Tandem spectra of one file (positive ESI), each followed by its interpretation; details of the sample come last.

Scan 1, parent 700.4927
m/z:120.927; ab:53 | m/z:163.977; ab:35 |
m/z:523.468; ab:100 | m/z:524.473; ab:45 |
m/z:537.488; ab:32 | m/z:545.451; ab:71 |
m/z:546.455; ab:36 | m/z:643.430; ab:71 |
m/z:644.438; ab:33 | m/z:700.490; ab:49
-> Ion C36H72NNaO8P+, likely [M+Na]+ of C36H72NO8P; structure open. Likely class: Glycerophospholipids. RT 444 s.
Structure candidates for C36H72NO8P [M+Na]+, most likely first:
CCCCCCCCCCCCCCC(=O)OCC(COP(=O)(O)OCCNC)OC(=O)CCCCCCCCCCCCCC: 0.30
CCCCCCCCCCCCCCCC(=O)OC(COC(=O)CCCCCCCCCCCCC)COP(=O)(O)OCCNC: 0.06
CCCCCCCCCCCCCCCC(=O)OCC(COP(=O)(O)OCCNC)OC(=O)CCCCCCCCCCCCC: 0.06
CCCCCCCCCCCCCCC(=O)OCC(COP(=O)(O)OCCCN)OC(=O)CCCCCCCCCCCCCC: 0.03
none of these: 0.55
Peaks:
546.455: C34H60NO4+ (C2H12NaO4P lost)
643.430: C33H65NaO8P+ (C3H7N lost)
700.490: C36H72NNaO8P+ precursor

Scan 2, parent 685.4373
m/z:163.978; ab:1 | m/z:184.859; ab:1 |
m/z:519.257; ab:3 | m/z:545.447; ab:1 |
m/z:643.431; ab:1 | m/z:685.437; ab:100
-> The ion is C42H63NaO4P+. Another ion of the same compound would help confirm this. RT 447 s.

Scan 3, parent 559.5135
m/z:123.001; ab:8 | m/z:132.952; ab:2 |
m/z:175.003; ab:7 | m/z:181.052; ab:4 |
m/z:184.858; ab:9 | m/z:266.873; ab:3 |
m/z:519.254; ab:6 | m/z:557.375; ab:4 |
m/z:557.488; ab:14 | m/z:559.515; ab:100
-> Likely inorganic or metal-containing ion. A better scan would help confirm this. RT 448 s.

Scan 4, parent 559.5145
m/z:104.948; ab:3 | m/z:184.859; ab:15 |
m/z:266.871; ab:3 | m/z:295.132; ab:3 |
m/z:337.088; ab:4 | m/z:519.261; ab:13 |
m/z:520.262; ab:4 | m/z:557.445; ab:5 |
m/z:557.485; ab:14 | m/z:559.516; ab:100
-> Likely inorganic or metal-containing ion. RT 452 s.

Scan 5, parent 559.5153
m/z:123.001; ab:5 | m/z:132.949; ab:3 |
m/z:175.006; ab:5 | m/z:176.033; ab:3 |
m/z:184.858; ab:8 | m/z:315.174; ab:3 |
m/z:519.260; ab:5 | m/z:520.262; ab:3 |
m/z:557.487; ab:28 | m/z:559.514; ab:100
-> Likely inorganic or metal-containing ion. A better scan would help confirm this. RT 454 s.

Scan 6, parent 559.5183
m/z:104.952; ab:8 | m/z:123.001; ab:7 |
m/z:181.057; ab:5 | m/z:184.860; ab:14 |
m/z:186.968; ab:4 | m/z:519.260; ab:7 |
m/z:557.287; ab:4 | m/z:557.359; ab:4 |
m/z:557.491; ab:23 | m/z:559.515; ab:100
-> Likely inorganic or metal-containing ion. A better scan would help confirm this. RT 455 s.

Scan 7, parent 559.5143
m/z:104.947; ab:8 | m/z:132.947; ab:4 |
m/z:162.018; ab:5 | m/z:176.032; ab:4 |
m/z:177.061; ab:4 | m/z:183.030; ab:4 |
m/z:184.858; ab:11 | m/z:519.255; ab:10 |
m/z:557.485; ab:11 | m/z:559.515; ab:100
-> Likely inorganic or metal-containing ion. A better scan would help confirm this. RT 462 s.

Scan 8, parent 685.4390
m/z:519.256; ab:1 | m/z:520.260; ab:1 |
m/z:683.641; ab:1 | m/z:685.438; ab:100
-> Ion formula probably C42H63NaO4P+. Another ion of the same compound would help confirm this. RT 485 s.

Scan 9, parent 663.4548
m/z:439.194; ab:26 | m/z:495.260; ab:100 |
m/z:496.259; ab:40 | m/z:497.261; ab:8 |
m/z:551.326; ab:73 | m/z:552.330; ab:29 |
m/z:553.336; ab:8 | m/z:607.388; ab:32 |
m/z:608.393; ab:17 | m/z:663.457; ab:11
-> Ion formula probably C42H64O4P+. Another ion of the same compound would help confirm this. Much of the strong signal is not assigned to this ion. RT 501 s.

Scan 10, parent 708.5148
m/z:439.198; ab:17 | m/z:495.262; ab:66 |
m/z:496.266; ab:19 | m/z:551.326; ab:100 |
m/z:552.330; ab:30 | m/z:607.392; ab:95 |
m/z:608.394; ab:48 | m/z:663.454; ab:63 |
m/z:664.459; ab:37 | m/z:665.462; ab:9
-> Ranked ion formulas (unconfirmed): C37H75NO9P+ (score 0.11, explains 94%). Neutral losses: C2H7N to 663.454. RT 502 s.

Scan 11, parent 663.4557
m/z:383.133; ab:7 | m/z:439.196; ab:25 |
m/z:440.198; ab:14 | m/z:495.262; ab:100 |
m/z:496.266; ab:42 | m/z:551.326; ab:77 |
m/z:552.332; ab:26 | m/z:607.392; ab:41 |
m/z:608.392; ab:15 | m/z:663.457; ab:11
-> Likely Tris(2,4-di-tert-butylphenyl)phosphate, CC(C)(C)c1ccc(OP(=O)(Oc2ccc(C(C)(C)C)cc2C(C)(C)C)Oc2ccc(C(C)(C)C)cc2C(C)(C)C)c(C(C)(C)C)c1 (C42H63O4P, [M+H]+). Likely class: Organic phosphoric acids and derivatives. RT 504 s.
Structure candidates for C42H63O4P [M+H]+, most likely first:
Tris(2,4-di-tert-butylphenyl)phosphate, CC(C)(C)c1ccc(OP(=O)(Oc2ccc(C(C)(C)C)cc2C(C)(C)C)Oc2ccc(C(C)(C)C)cc2C(C)(C)C)c(C(C)(C)C)c1: 0.84
none of these: 0.16
Peaks:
495.262: C30H40O4P+ (C12H24 lost)
551.326: C34H48O4P+ (C8H16 lost)
607.392: C38H56O4P+ (C4H8 lost)
663.457: C42H64O4P+ precursor

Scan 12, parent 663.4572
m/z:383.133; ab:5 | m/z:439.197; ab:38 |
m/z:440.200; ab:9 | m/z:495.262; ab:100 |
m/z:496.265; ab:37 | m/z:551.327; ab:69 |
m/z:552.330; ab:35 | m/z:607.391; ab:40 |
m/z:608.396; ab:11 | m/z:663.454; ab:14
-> Likely Tris(2,4-di-tert-butylphenyl)phosphate, CC(C)(C)c1ccc(OP(=O)(Oc2ccc(C(C)(C)C)cc2C(C)(C)C)Oc2ccc(C(C)(C)C)cc2C(C)(C)C)c(C(C)(C)C)c1 (C42H63O4P, [M+H]+). RT 508 s.
Structure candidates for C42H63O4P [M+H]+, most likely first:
Tris(2,4-di-tert-butylphenyl)phosphate, CC(C)(C)c1ccc(OP(=O)(Oc2ccc(C(C)(C)C)cc2C(C)(C)C)Oc2ccc(C(C)(C)C)cc2C(C)(C)C)c(C(C)(C)C)c1: 0.84
none of these: 0.16
Peaks:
495.262: C30H40O4P+ (C12H24 lost)
551.327: C34H48O4P+ (C8H16 lost)
607.391: C38H56O4P+ (C4H8 lost)
663.454: C42H64O4P+ precursor

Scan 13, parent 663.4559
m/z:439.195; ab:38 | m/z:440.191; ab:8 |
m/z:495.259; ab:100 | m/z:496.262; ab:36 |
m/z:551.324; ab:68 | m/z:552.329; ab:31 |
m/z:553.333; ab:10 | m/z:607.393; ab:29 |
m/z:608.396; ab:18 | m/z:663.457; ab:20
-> Likely Tris(2,4-di-tert-butylphenyl)phosphate, CC(C)(C)c1ccc(OP(=O)(Oc2ccc(C(C)(C)C)cc2C(C)(C)C)Oc2ccc(C(C)(C)C)cc2C(C)(C)C)c(C(C)(C)C)c1 (C42H63O4P, [M+H]+). Much of the strong signal is not assigned to this ion. RT 511 s.

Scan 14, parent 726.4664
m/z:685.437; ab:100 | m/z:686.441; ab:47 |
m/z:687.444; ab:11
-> Ranked ion formulas (unconfirmed): C35H68NO14+ (score 0.09, explains 95%). RT 511 s.

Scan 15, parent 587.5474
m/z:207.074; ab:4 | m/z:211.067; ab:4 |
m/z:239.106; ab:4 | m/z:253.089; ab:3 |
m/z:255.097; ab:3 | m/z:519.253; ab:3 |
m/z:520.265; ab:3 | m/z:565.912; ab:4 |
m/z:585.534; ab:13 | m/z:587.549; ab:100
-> Likely inorganic or metal-containing ion. A better scan would help confirm this. RT 537 s.

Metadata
Acquired on: impact HD
Preparation in this study: Culture extracts by C18 SPE, resuspended in 80% methanol with amitriptyline standard; UltiMate 3000 UPLC, Kinetex C18 column (50x2.1 mm), Maxis Q-TOF, ESI positive, 5-100% acetonitrile gradient.
Sample: run type: medium control; medium: DSMZ medium 830; extract: water; setting: growth temperature 28 C
Data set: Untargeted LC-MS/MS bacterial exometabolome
Keywords: Natural products
Repository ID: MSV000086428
